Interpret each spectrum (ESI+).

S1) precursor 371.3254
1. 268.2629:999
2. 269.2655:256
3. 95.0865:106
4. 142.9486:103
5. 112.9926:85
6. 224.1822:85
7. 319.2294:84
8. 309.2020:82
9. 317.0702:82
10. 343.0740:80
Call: Ion formula probably C21H43N2O3+. RT 5.3 min.
Peak assignments: 268.2629 C17H34NO+

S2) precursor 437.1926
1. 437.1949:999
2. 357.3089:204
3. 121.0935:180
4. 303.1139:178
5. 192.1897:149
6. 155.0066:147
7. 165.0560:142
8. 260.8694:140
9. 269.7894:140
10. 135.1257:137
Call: Ion formula probably C24H30NaO6+. A better scan would help confirm this. Some main peaks are unassigned, so the spectrum may be mixed. RT 5.5 min.

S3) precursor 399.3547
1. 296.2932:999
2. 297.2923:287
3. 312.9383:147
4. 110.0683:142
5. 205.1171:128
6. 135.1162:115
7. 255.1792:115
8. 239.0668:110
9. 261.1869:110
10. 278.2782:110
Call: Low-mass fragments fit 135.1162 C10H15+. RT 5.8 min.

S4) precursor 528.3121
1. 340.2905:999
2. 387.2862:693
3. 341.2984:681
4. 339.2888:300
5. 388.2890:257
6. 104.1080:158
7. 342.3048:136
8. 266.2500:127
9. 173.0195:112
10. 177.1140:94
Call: Ion formula probably C27H47NO7P+. A better scan would help confirm this. RT 6.1 min.
Peak assignments: 339.2888 C21H39O3+

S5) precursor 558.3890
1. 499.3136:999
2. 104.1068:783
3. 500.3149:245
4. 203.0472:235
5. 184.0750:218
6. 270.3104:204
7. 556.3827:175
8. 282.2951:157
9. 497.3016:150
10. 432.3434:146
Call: Likely the lipid LPC O-20:1 (C28H58NO6P, [M+Na]+). RT 7.3 min.
Peak assignments: 104.1068 C5H14NO+; 499.3136 C25H49NaO6P+

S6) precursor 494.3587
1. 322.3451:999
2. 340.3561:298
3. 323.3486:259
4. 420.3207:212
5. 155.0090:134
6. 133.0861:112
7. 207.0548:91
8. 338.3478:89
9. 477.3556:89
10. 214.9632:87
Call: A weak lead: LPE O-20:1, C25H52NO6P, [M+H]+. RT 7.5 min.
Peak assignments: 322.3451 C22H44N+; 340.3561 C22H46NO+; 420.3207 C22H47NO4P+

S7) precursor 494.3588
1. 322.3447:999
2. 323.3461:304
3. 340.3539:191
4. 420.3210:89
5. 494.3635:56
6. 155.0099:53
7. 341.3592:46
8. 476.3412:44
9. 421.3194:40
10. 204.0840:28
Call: A weak lead: LPE O-20:1, C25H52NO6P, [M+H]+. A better scan would help confirm this. RT 7.7 min.
Peak assignments: 155.0099 C3H8O5P+; 322.3447 C22H44N+; 420.3210 C22H47NO4P+; 494.3635 C25H53NO6P+ (precursor)

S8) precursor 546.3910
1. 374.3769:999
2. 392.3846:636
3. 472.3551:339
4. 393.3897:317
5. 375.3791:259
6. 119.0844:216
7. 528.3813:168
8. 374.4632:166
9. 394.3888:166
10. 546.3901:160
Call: Mass differences fit H2O to 528.3813. RT 8.0 min.

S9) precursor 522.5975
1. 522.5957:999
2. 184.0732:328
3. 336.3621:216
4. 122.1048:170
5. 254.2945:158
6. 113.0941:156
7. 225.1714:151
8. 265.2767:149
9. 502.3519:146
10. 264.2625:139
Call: No confident match or formula. RT 8.1 min.

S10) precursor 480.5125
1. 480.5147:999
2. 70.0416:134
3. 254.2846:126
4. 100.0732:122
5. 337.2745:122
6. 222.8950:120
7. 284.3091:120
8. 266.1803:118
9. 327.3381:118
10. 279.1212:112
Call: Ion formula probably C32H66NO+. A better scan would help confirm this. RT 8.3 min.

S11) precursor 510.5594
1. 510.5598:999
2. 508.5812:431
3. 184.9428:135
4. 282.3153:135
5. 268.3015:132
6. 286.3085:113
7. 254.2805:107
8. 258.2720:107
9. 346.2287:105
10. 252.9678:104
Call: Ion formula probably C34H72NO+. A better scan would help confirm this. RT 8.4 min.

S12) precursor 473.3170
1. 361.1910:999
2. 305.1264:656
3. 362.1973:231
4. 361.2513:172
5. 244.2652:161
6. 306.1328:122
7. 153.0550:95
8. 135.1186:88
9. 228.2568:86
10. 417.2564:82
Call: The ion is C29H46O3P+. A better scan would help confirm this. RT 8.7 min.

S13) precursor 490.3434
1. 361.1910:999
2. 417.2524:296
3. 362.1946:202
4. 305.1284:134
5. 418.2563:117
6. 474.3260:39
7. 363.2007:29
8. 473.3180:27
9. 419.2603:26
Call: Ion formula probably C29H49NO3P+. RT 9.0 min.
Peak assignments: 305.1284 C17H22O3P+; 361.1910 C21H30O3P+; 417.2524 C25H38O3P+
Ranked candidates for C29H45O3P [M+NH4]+: CC(C)(C)c1ccc(OP(C)(=O)Oc2ccc(C(C)(C)C)cc2C(C)(C)C)c(C(C)(C)C)c1: 24%; bis(2,4-ditert-butylphenyl) methyl phosphite, COP(Oc1ccc(C(C)(C)C)cc1C(C)(C)C)Oc1ccc(C(C)(C)C)cc1C(C)(C)C: 7%; none of these: 69%

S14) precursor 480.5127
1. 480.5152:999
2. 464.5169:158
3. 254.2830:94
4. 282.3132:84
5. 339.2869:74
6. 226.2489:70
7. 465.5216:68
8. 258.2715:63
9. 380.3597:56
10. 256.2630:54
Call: Ion formula probably C32H66NO+. A better scan would help confirm this. RT 9.0 min.

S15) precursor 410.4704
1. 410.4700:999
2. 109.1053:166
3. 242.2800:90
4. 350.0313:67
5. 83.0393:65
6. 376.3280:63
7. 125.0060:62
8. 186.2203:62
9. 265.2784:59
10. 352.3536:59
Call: Ion formula probably C28H60N+. A better scan would help confirm this. RT 9.4 min.

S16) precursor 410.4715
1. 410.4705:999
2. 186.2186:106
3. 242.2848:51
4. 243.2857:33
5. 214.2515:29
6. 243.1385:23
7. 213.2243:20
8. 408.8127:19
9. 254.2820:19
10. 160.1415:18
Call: Ion formula probably C28H60N+. RT 9.6 min.

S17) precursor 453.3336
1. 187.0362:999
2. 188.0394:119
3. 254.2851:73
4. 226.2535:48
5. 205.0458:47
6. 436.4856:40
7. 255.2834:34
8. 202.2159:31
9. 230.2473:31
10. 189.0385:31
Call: Ion formula probably C30H45O3+. A better scan would help confirm this. Some main peaks are unassigned, so the spectrum may be mixed. RT 10.0 min.

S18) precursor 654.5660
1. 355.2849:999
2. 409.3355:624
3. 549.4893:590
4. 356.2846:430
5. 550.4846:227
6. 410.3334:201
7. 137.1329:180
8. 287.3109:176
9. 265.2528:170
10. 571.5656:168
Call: The ion is C39H76NO6+. Some main peaks are unassigned, so the spectrum may be mixed. RT 10.0 min.

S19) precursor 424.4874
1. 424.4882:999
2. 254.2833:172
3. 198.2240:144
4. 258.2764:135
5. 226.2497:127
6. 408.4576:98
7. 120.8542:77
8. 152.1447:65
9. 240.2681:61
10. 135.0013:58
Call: Ion formula probably C29H62N+. RT 10.1 min.

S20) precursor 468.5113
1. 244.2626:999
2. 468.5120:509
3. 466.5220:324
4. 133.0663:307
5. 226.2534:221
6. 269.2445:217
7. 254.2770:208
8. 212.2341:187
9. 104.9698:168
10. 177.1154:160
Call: Ion formula probably C31H66NO+. A better scan would help confirm this. Some main peaks are unassigned, so the spectrum may be mixed. RT 10.2 min.

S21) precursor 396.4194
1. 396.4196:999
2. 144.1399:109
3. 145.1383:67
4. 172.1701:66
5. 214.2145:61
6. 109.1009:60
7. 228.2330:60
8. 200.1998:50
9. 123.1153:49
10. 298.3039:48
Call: Ion formula probably C26H54NO+. RT 10.2 min.

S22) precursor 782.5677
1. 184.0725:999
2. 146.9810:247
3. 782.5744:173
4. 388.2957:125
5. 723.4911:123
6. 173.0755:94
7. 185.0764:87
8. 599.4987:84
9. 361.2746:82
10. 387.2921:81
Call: Likely formula C44H80NO8P ([M+H]+, ion C44H81NO8P+). Likely class: Glycerophospholipids. RT 10.3 min.
Peak assignments: 184.0725 C5H15NO4P+; 361.2746 C23H37O3+; 388.2957 C21H43NO3P+; 599.4987 C39H67O4+; 723.4911 C41H72O8P+; 782.5744 C44H81NO8P+ (precursor)

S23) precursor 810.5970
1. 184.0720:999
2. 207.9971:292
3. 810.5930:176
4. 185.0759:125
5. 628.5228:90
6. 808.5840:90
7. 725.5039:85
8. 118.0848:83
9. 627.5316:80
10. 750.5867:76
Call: Likely the lipid PC 38:4 (C46H84NO8P, [M+H]+). RT 10.5 min.
Peak assignments: 184.0720 C5H15NO4P+; 627.5316 C41H71O4+; 810.5930 C46H85NO8P+ (precursor)

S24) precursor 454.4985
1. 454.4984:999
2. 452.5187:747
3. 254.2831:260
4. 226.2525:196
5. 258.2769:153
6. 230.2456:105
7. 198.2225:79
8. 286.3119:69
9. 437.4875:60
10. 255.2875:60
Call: Ion formula probably C30H64NO+. A better scan would help confirm this. RT 10.7 min.

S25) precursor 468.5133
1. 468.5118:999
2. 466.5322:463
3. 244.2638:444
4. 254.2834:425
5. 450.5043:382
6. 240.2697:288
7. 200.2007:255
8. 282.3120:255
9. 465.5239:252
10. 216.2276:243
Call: Ion formula probably C31H66NO+. Some main peaks are unassigned, so the spectrum may be mixed. RT 10.8 min.

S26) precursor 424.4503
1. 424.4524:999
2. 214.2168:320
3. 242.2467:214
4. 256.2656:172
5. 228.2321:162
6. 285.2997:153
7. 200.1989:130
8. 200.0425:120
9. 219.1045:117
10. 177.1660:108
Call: Ion formula probably C28H58NO+. RT 10.8 min.

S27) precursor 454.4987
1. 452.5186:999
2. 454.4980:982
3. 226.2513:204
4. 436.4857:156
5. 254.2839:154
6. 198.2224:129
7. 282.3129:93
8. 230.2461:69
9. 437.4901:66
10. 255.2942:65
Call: Likely formula C30H63NO ([M+H]+, ion C30H64NO+). RT 10.8 min.

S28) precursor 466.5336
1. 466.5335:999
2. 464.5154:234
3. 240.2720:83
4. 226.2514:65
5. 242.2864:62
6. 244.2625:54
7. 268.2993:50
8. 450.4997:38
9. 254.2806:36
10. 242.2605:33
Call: Ion formula probably C32H68N+. RT 11.3 min.

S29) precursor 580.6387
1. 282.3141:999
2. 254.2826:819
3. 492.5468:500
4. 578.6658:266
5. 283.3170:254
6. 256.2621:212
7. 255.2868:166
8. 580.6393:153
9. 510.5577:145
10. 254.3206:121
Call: Ion formula probably C39H82NO+. RT 11.3 min.
Peak assignments: 254.2826 C17H36N+; 256.2621 C16H34NO+; 282.3141 C19H40N+; 492.5468 C34H70N+; 510.5577 C34H72NO+; 580.6393 C39H82NO+ (precursor)

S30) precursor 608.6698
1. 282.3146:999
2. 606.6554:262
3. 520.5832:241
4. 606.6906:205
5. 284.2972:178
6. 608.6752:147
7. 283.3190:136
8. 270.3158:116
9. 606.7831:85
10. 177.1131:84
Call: Ion formula probably C41H86NO+. RT 11.6 min.
Peak assignments: 270.3158 C18H40N+; 282.3146 C19H40N+; 520.5832 C36H74N+; 608.6752 C41H86NO+ (precursor)

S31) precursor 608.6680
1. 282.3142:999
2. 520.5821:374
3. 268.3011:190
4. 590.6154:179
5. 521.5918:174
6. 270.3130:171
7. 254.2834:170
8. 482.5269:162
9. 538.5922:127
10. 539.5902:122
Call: Ion formula probably C41H86NO+. A better scan would help confirm this. RT 11.7 min.
Peak assignments: 254.2834 C17H36N+; 268.3011 C18H38N+; 282.3142 C19H40N+; 482.5269 C32H68NO+; 520.5821 C36H74N+; 538.5922 C36H76NO+

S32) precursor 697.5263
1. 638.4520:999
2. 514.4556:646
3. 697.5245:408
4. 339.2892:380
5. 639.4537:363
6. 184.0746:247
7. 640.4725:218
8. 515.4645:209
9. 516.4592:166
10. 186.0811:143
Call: Likely the lipid SM 32:1;O2 (C37H75N2O6P, [M+Na]+). RT 13.1 min.
Peak assignments: 184.0746 C12H10NO+; 638.4520 C34H66NNaO6P+; 697.5245 C37H75N2NaO6P+ (precursor)

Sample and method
Source given for the study: Pseudomonas aeruginosa group
Instrument: maXis
Study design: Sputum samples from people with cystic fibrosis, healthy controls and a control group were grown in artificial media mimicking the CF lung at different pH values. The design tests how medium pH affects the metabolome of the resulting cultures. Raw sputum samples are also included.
Health: cystic fibrosis
Material: sputum (uncultured)
Project: WinCF pH Experiments
Repository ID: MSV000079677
